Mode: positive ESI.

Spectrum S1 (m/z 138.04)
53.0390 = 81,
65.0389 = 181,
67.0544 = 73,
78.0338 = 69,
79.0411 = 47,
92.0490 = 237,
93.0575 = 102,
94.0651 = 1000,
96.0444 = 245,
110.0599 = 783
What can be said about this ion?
By mass alone: 92.0490 C6H6N+. No confident formula. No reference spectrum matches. Retention time: 10.2 min.

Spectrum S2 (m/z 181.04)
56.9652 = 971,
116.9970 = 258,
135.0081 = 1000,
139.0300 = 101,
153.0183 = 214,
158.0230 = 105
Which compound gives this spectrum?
Reads as calcium adduct ion (CaC5H9N4O+). Estimated probability 0.65. Retention time: 10.2 min.

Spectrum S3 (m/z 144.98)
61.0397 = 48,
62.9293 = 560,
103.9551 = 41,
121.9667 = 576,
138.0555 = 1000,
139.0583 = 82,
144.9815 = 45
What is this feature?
Likely inorganic or metal-containing ion. A better scan would help confirm this. Estimated probability 0.78. Retention time: 10.3 min.

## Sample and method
Organism: Homo sapiens
Acquired on: Q Exactive
Clinical group: resistant hypertension patients
Extract: chloroform/methanol/water (1:3:1)
Method: pHILIC, Q Exactive, positive mode MS/MS
Smoking: NonSmoker
Material: urine
Dataset: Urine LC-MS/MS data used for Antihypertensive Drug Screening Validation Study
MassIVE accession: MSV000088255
